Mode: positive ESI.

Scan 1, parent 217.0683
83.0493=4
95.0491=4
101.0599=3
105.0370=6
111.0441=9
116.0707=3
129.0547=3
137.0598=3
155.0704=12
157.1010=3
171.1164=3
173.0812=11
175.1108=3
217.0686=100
Composition C7H14NaO6+; not identified further. This scan alone may not settle the call. Observed at 0.9 min.

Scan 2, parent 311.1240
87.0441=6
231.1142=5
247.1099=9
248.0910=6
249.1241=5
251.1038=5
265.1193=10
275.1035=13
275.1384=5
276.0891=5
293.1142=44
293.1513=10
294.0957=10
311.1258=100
Likely formula C14H18N2O6 ([M+H]+, ion C14H19N2O6+). Confidence 0.85. Observed at 1.0 min.
Fragment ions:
87.0441 = C4H7O2+
248.0910 = C13H14NO4+
249.1241 = C13H17N2O3+
251.1038 = C12H15N2O4+
265.1193 = C13H17N2O4+
275.1035 = C14H15N2O4+
293.1142 = C14H17N2O5+
311.1258 = C14H19N2O6+ precursor

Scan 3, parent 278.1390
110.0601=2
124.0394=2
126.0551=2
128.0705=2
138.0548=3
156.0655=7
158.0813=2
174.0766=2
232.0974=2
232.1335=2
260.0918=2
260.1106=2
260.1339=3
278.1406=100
Precursor loses CH2O2 to 232.1335, C2H6O to 232.0974. Low-mass fragments fit 158.0813 C7H12NO3+, 156.0655 C7H10NO3+, 138.0548 C7H8NO2+, 128.0705 C6H10NO2+, 126.0551 C6H8NO2+, 124.0394 C6H6NO2+, 110.0601 C6H8NO+. Observed at 1.0 min.

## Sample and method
Source given for the study: environmental samples
Instrument: Q Exactive
Preparation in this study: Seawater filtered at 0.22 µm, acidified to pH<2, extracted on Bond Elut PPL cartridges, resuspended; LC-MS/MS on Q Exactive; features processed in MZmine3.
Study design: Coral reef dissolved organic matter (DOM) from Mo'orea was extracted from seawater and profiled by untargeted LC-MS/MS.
Method: Q Exactive LC-MS/MS, PPL extract
Material: seawater DOM (PPL extract)
Setting: coral reef, Mo'orea
Project: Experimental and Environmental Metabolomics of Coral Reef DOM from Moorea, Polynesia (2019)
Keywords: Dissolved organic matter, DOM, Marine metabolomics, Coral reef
